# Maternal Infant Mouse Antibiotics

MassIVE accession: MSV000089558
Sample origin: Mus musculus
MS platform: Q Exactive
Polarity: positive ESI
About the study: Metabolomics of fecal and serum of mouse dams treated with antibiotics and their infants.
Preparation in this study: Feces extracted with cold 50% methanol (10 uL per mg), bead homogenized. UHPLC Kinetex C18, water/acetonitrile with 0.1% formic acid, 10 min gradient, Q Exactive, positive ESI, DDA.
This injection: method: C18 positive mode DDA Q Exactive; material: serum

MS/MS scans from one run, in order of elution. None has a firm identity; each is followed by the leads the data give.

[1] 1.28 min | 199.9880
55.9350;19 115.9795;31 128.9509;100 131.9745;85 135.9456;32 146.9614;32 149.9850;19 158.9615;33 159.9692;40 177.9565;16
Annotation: Likely inorganic or metal-containing ion.

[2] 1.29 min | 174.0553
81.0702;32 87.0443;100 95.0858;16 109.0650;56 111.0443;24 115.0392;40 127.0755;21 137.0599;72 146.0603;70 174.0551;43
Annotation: Ion C10H8NO2+, likely [M+H]+ of C10H7NO2; structure open.

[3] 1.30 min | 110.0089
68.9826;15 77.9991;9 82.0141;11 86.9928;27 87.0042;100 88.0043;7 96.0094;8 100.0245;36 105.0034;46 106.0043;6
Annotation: Probably not a sample metabolite as such: magnesium adduct ion, MgC3H4NO2+.

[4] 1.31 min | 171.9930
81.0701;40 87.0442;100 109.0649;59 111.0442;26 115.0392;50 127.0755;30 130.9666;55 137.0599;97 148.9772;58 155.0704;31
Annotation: Probably not a sample metabolite as such: iron adduct ion, FeC4H8N2O2+.

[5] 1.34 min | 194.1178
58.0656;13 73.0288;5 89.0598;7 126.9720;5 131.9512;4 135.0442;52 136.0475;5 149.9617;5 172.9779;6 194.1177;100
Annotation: Tentative composition C11H16NO2+.
Annotated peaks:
- 58.0656: C3H8N+
- 73.0288: C3H5O2+
- 135.0442: C8H7O2+
- 194.1177: C11H16NO2+ precursor
Possible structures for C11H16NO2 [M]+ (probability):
- 0.37 (3-carboxyphenyl)methyl-trimethylazanium, C[N+](C)(C)Cc1cccc(C(=O)O)c1
- 0.05 (4-carboxyphenyl)methyl-trimethylazanium, C[N+](C)(C)Cc1ccc(C(=O)O)cc1
- 0.58 something else

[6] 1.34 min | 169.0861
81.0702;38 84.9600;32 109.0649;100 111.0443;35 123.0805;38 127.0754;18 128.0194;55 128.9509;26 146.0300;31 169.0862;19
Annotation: Ion C9H13O3+, likely [M+H]+ of C9H12O3; structure open.
Annotated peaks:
- 81.0702: C6H9+
- 109.0649: C7H9O+
- 111.0443: C6H7O2+
- 123.0805: C8H11O+
- 127.0754: C7H11O2+
- 169.0862: C9H13O3+ precursor
Possible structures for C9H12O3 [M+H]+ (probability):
- 0.19 3,5-dimethyl-5-(2-oxopropyl)furan-2-one, CC(=O)CC1(C)C=C(C)C(=O)O1
- 0.08 3-methyl-2-(3-oxobutyl)-2H-furan-5-one, CC(=O)CCC1OC(=O)C=C1C
- 0.07 CC(=O)CCC1=C(C)COC1=O (in silico)
- 0.03 CC(=O)CC1OC(=O)C(C)=C1C (in silico)
- 0.63 something else

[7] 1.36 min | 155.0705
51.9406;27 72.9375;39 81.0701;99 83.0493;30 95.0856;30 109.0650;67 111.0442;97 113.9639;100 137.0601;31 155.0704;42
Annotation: The ion is C8H11O3+.
Annotated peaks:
- 81.0701: C6H9+
- 83.0493: C5H7O+
- 109.0650: C7H9O+
- 111.0442: C6H7O2+
- 137.0601: C8H9O2+
- 155.0704: C8H11O3+ precursor

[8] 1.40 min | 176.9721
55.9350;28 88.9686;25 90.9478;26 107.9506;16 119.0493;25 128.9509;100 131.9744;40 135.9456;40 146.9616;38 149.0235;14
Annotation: Likely inorganic or metal-containing ion.
